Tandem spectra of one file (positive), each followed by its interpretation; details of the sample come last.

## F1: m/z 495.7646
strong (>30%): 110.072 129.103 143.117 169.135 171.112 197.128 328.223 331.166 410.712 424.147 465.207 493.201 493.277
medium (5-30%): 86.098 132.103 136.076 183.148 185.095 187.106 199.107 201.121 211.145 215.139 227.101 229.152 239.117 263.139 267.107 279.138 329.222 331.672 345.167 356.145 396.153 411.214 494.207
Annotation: Low-mass fragments fit 136.076 C8H10NO+. Retention 3.2 min.

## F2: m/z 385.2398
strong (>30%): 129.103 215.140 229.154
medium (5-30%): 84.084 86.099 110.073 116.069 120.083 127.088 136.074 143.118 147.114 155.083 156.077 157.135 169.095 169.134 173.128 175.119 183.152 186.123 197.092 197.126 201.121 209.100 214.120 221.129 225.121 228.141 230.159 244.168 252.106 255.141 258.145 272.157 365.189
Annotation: Low-mass fragments fit 169.134 C9H17N2O+, 156.077 C6H10N3O2+, 143.118 C7H15N2O+, 129.103 C6H13N2O+. Retention 3.2 min.

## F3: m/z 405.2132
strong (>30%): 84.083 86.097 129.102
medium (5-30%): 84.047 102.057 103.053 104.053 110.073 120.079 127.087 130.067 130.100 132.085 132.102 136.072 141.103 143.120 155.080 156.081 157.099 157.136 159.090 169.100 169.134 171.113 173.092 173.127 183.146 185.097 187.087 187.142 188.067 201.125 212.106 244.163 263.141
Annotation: Low-mass fragments fit 173.092 C7H13N2O3+, 171.113 C8H15N2O2+, 169.134 C9H17N2O+, 156.081 C11H10N+, 127.087 C6H11N2O+. Retention 3.2 min.

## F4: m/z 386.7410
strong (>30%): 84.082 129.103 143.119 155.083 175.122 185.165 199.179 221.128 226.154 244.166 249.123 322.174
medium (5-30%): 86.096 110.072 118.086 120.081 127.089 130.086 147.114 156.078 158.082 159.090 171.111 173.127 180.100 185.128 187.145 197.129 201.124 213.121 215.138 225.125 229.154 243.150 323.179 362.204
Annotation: Low-mass fragments fit 158.082 C7H12NO3+, 129.103 C6H13N2O+, 120.081 C8H10N+, 118.086 C5H12NO2+, 86.096 C5H12N+. Possible markers: 120.081 (phenylalanine immonium), 86.096 (leucine or isoleucine immonium). Retention 3.2 min.

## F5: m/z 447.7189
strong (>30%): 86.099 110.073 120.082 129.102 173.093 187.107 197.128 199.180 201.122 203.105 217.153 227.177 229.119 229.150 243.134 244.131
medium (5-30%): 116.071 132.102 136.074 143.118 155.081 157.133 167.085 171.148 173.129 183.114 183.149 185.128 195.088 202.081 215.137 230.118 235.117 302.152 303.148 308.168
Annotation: Low-mass fragments fit 143.118 C7H15N2O+, 116.071 C5H10NO2+. Retention 3.3 min.

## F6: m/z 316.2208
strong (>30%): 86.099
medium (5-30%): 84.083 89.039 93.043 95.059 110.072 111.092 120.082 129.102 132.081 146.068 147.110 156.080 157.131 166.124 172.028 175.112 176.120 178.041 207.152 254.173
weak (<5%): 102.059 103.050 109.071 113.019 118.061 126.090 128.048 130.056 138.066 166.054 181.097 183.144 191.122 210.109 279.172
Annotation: Ion formula probably C15H30N3O4+. A better scan would help confirm this. Some main peaks are unassigned, so the spectrum may be mixed. Retention 3.3 min.

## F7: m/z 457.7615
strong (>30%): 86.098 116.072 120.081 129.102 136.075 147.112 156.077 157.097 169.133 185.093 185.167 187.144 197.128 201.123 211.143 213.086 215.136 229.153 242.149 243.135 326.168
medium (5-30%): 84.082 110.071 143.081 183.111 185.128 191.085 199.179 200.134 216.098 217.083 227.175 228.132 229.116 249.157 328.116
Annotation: Low-mass fragments fit 157.097 C7H13N2O2+, 147.112 C6H15N2O2+, 143.081 C6H11N2O2+, 120.081 C8H10N+, 84.082 C5H10N+. Possible markers: 120.081 (phenylalanine immonium), 84.082 (lysine or pipecolate immonium). Retention 3.3 min.

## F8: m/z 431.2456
strong (>30%): 86.099 110.070 [C5H8N3+] 120.082 129.103 [C6H13N2O+] 143.119 [C7H15N2O+] 173.127 175.118 [C6H15N4O2+] 183.147 187.106 187.141 201.123 [C9H17N2O3+] 203.137 215.139 [C10H19N2O3+] 229.151 243.134 [C11H19N2O4+ loss of C8H16N2O3] 263.139
medium (5-30%): 116.071 [C5H10NO2+] 147.115 156.076 [C6H10N3O2+] 157.132 159.091 169.134 [C9H17N2O+] 170.059 [C11H8NO+] 183.108 [C4H15N4O4+] 185.166 [C10H21N2O+] 186.088 [C7H12N3O3+] 197.130 200.141 202.130 213.085 216.142 217.151 219.134 [C9H19N2O4+] 228.137 [C13H16N4+•] 240.134 [C11H18N3O3+ loss of C8H17NO4] 245.115
Annotation: Ion formula probably C19H35N4O7+. A better scan would help confirm this. Retention 3.3 min.

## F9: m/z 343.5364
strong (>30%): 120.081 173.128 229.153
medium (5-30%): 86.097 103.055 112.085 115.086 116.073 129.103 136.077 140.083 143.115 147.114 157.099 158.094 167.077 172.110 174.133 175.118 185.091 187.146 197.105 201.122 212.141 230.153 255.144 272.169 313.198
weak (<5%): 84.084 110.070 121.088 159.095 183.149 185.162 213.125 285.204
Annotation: Low-mass fragments fit 129.103 C6H13N2O+, 120.081 C8H10N+, 115.086 C5H11N2O+, 86.097 C5H12N+. Possible markers: 120.081 (phenylalanine immonium), 86.097 (leucine or isoleucine immonium). Retention 3.3 min.

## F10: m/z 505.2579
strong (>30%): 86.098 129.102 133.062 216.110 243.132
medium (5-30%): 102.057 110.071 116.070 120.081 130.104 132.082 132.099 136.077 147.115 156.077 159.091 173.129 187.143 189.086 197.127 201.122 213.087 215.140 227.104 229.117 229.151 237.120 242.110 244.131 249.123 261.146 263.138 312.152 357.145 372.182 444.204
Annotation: Low-mass fragments fit 173.129 C8H17N2O2+, 159.091 C10H11N2+, 156.077 C6H10N3O2+, 120.081 C8H10N+, 116.070 C5H10NO2+, 110.071 C5H8N3+. Possible markers: 159.091 (tryptophan immonium), 120.081 (phenylalanine immonium). Retention 3.2 min.

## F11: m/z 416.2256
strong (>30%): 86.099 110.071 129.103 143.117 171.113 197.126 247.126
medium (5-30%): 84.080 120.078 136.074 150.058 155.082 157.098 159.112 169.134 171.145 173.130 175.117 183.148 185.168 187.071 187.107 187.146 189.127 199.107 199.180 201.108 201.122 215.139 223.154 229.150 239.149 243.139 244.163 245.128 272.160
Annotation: Low-mass fragments fit 171.113 C8H15N2O2+, 169.134 C9H17N2O+, 129.103 C6H13N2O+, 110.071 C5H8N3+. Possible markers: 110.071 (histidine immonium). Retention 3.2 min.

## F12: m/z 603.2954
strong (>30%): 86.098 129.102 [C6H13N2O+] 143.118 [C7H15N2O+] 171.111 201.122 215.137 217.117 228.134 [C10H18N3O3+] 263.090 [C10H11N6O3+] 271.134 [C17H19O3+] 285.155
medium (5-30%): 101.075 110.072 155.116 156.078 157.134 [C8H17N2O+] 173.125 183.112 [C9H15N2O2+] 185.092 [C8H13N2O3+] 195.115 197.128 [C10H17N2O2+] 199.105 203.099 214.116 229.118 [C10H17N2O4+] 243.142 244.095 244.129 [C10H18N3O4+] 256.124 [C6H18N5O6+] 258.150 [C16H20NO2+] 259.111 [C19H15O+] 272.165 [C17H22NO2+] 286.141 313.222 341.212 343.160
Annotation: Ion formula probably C25H43N6O11+. The call may need more than this one scan. Retention 3.3 min.

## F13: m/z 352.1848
strong (>30%): 120.081 [C8H10N+] 129.104 136.076 [C8H10NO+] 159.113 [C7H15N2O2+ loss of C10H11NO3]
medium (5-30%): 84.083 86.099 110.072 [C5H8N3+] 112.089 116.069 121.084 126.055 [C6H8NO2+] 147.110 159.086 160.116 166.084 170.060 [C11H8NO+ loss of C6H18N2O4] 173.091 173.127 175.120 183.150 185.103 187.107 193.095 200.150 201.123 [C9H17N2O3+ loss of C8H9NO2] 205.096 209.088 218.093 [C11H12N3O2+ loss of C6H14O3] 235.106 243.130 253.136 253.166 284.187 288.200 341.214 342.223
Annotation: Likely formula C17H25N3O5 ([M+H]+, ion C17H26N3O5+). Retention 3.2 min.
Candidates for C17H25N3O5 [M+H]+, with the chance of each: Ser-Val-Phe, CC(C)C(NC(=O)C(N)CO)C(=O)NC(Cc1ccccc1)C(=O)O: 12%; Gly-Tyr-Ile, CCC(C)C(NC(=O)C(Cc1ccc(O)cc1)NC(=O)CN)C(=O)O: 5%; CCC(NC(=O)C(N)C(C)O)C(=O)NC(Cc1ccccc1)C(=O)O (in silico): 5%; Gly-Tyr-Leu, CC(C)CC(NC(=O)C(Cc1ccc(O)cc1)NC(=O)CN)C(=O)O: 5%; CC(C)C(NC(=O)C(O)CN)C(=O)NC(Cc1ccccc1)C(=O)O: 4%; none of these: 69%

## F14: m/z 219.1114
strong (>30%): 115.054 [C9H7+ loss of C3H8N2O2] 117.058 130.067 132.081 [C9H10N+ loss of C3H5NO2] 142.065 [C10H8N+ loss of C2H7NO2] 143.073 [C10H9N+•] 144.044 [C9H6NO+ loss of C3H9NO] 145.051 [C9H7NO+•] 160.075
medium (5-30%): 88.042 89.038 [C7H5+ loss of C5H10N2O2] 110.069 116.061 118.065 120.080 128.052 131.069 133.085 140.050 [C10H6N+ loss of C2H9NO2] 144.073 145.081 146.052 157.077 159.092 [C10H11N2+ loss of C2H4O2] 202.075
weak (<5%): 93.059 147.056 187.065
Annotation: Likely formula C12H14N2O2 ([M+H]+, ion C12H15N2O2+). Retention 3.2 min.

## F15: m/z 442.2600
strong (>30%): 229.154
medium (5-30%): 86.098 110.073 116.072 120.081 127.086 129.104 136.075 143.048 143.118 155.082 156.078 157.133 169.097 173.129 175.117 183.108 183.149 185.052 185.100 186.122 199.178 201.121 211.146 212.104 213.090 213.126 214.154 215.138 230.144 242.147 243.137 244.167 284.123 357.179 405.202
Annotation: Low-mass fragments fit 169.097 C8H13N2O2+, 143.118 C7H15N2O+, 120.081 C8H10N+. Retention 3.2 min.

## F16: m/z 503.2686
strong (>30%): 86.097 [C5H12N+] 129.103 [C6H13N2O+] 132.084 197.129 [C10H17N2O2+] 213.087 [C9H13N2O4+] 215.137 216.113 [C12H14N3O+] 243.133 [C11H19N2O4+]
medium (5-30%): 84.082 102.053 110.074 116.069 120.081 [C8H10N+] 130.052 [C8H6N2+•] 130.104 132.103 136.075 [C8H10NO+] 155.083 159.093 169.133 173.130 185.133 [C14H17+] 195.076 [C9H11N2O3+] 199.103 [C4H15N4O5+] 201.124 [C9H17N2O3+] 213.125 226.119 [C10H16N3O3+] 229.155 [C11H21N2O3+] 231.097 [C9H15N2O5+] 240.131 241.077 244.130 [C10H18N3O4+] 259.091 272.167 357.140 [C14H21N4O7+ loss of C8H18O2] 440.174
Annotation: Ion formula probably C22H39N4O9+. Retention 3.3 min.
Candidates for C22H38N4O9 [M+H]+, with the chance of each: CC(C)CC(N)C(=O)NC(CCC(=O)O)C(=O)NC(CCC(=O)O)C(=O)NC(CC(C)C)C(=O)O: 23%; none of these: 77%

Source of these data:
Sample origin: Mus musculus
MS platform: maXis 4G
Study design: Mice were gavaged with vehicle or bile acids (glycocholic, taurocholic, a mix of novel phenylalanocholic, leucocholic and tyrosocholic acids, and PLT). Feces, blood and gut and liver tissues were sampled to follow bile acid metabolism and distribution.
Extract: methanol-water (7:3)
Material: duodenum
Treatment: vehicle
Title: Bile acids gavage experiment
MassIVE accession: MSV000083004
